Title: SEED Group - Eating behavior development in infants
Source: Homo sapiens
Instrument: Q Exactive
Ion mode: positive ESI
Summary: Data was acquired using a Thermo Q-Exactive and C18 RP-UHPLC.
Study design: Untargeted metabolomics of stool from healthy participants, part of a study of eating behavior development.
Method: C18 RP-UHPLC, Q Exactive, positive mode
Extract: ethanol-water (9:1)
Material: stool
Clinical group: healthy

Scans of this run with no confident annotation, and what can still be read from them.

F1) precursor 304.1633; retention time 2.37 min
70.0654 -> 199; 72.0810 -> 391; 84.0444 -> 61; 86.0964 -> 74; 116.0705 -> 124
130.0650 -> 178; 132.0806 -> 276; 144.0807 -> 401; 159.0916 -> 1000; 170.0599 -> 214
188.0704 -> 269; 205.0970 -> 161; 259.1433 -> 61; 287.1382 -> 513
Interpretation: [M+H]+ of C16H21N3O3; probably tryptophylvaline, CC(C)C(NC(=O)C(N)Cc1c[nH]c2ccccc12)C(=O)O or a near isomer. Confidence 0.74.
Ranked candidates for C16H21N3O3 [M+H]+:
  tryptophylvaline, CC(C)C(NC(=O)C(N)Cc1c[nH]c2ccccc12)C(=O)O, p=74%
  none of these, p=26%
Peaks:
  70.0654: C4H8N+
  72.0810: C4H10N+
  84.0444: C4H6NO+
  86.0964: C5H12N+
  116.0705: C5H10NO2+ loss of C11H12N2O
  130.0650: C9H8N+ loss of C7H14N2O3
  132.0806: C9H10N+ loss of C7H12N2O3
  144.0807: C10H10N+ loss of C6H12N2O3
  159.0916: C10H11N2+ loss of C6H11NO3
  170.0599: C11H8NO+ loss of C5H14N2O2
  188.0704: C11H10NO2+ loss of C5H12N2O
  205.0970: C11H13N2O2+ loss of C5H9NO
  259.1433: C15H19N2O2+ loss of CH3NO
  287.1382: C16H19N2O3+ loss of NH3

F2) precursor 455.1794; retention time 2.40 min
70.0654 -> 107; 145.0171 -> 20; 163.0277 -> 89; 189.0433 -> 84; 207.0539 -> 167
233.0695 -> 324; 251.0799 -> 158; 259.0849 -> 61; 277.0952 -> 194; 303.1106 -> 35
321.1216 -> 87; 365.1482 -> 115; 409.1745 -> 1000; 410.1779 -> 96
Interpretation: Reads as metal adduct ion. Confidence 0.56.

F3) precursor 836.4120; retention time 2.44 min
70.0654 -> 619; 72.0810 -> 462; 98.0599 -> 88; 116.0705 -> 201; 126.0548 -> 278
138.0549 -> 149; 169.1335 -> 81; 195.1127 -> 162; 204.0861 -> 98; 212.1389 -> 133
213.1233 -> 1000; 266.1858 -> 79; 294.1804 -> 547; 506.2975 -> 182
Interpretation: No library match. Formula: undetermined. Small ions: 169.1335 C9H17N2O+, 138.0549 C7H8NO2+, 116.0705 C5H10NO2+, 98.0599 C5H8NO+, 72.0810 C4H10N+, 70.0654 C4H8N+. Often a marker: 70.0654 (proline immonium); isomers are possible.
